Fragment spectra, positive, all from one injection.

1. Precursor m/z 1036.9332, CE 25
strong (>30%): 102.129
Tentative composition C67H122NO6+. A better scan would help confirm this. Confidence 0.80. Retention 1018 s.

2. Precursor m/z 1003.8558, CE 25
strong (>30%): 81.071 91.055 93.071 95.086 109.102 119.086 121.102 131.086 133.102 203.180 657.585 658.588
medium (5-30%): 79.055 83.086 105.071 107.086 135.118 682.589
The ion is C65H112NO6+. Likely class: Glycerolipids. The selected precursor is its M+1 isotope peak. Confidence 0.97. Retention 1015 s.

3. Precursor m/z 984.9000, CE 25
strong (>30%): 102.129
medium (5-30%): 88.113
Tentative composition C63H118NO6+. A better scan would help confirm this. Confidence 0.84. Retention 1017 s.

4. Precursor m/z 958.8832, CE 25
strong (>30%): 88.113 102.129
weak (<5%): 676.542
Tentative composition C61H116NO6+. A better scan would help confirm this. Confidence 0.90. Retention 1019 s.

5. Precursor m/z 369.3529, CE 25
strong (>30%): 369.353 [C27H45+ precursor]
medium (5-30%): 81.071 [C6H9+] 95.086 [C7H11+] 97.102 [C7H13+] 109.102 [C8H13+] 123.118 [C9H15+] 135.117 [C10H15+] 147.117 [C11H15+] 149.133 [C11H17+] 161.133 [C12H17+] 175.149 [C13H19+] 189.165 [C14H21+] 203.180 215.180 243.212 257.227 259.243 [C19H31+] 287.274
Tentatively 5-beta-cholestan-3-beta,6-beta-diol, CC(C)CCCC(C)C1CCC2C3CC(O)C4CC(O)CCC4(C)C3CCC12C or a related isomer (C27H48O2, [M+H-2H2O]+). Likely class: Steroids and steroid derivatives. Confidence 0.68. Retention 1019 s.
Candidates, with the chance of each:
  30% Cholesterol, CC(C)CCCC(C)C1CCC2C3CC=C4CC(O)CCC4(C)C3CCC12C as [M+H-H2O]+
  5% 5-beta-cholestan-3-beta,6-beta-diol, CC(C)CCCC(C)C1CCC2C3CC(O)C4CC(O)CCC4(C)C3CCC12C as [M+H-2H2O]+
  65% something else

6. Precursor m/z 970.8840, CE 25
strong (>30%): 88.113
Tentative composition C62H116NO6+. A better scan would help confirm this. Confidence 0.89. Retention 1017 s.

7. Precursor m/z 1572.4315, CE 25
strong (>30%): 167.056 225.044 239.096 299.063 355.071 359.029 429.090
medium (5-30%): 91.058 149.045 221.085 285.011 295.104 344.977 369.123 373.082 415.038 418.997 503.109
Reads as siloxane background ion. Confidence 0.95. Retention 1015 s.

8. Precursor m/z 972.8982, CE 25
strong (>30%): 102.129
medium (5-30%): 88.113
Tentative composition C62H118NO6+. Confidence 0.72. Retention 1017 s.

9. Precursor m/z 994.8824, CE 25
strong (>30%): 88.113 [C5H14N+]
medium (5-30%): 122.082 [C4H12NO3+]
weak (<5%): 269.227
Tentative composition C62H117NNaO6+. Another ion of the same compound would help confirm this. Confidence 0.69. Retention 1016 s.

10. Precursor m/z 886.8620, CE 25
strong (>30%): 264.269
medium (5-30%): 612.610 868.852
Tentative composition C58H112NO4+. Retention 1019 s.

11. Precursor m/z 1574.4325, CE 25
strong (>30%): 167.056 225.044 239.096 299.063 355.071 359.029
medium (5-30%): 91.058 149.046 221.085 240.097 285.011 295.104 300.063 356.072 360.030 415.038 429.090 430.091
Reads as siloxane background ion. Confidence 0.95. Retention 1015 s.

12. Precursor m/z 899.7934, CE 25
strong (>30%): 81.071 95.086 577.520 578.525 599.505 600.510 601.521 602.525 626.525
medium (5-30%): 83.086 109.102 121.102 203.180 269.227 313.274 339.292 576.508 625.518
The ion is C57H104NO6+. The selected precursor is its M+1 isotope peak. Retention 1018 s.

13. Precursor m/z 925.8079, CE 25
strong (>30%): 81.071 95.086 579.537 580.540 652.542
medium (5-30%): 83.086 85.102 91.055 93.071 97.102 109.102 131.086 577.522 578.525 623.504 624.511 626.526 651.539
The ion is C59H106NO6+. Likely class: Glycerolipids. The selected precursor is its M+1 isotope peak. Confidence 0.97. Retention 1016 s.

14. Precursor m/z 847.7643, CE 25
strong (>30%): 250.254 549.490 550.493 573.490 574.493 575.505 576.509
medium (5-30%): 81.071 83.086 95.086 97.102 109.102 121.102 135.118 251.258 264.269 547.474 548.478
The ion is C53H100NO6+. The selected precursor is its M+1 isotope peak. Retention 1015 s.

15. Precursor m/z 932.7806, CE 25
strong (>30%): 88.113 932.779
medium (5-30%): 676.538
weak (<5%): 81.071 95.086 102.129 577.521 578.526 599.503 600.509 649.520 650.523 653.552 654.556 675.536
The ion is C59H104NaO6+. The selected precursor is its M+1 isotope peak. The spectrum may be mixed. Retention 1015 s.

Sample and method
MS platform: Thermo Q Exactive Plus Orbitrap
Study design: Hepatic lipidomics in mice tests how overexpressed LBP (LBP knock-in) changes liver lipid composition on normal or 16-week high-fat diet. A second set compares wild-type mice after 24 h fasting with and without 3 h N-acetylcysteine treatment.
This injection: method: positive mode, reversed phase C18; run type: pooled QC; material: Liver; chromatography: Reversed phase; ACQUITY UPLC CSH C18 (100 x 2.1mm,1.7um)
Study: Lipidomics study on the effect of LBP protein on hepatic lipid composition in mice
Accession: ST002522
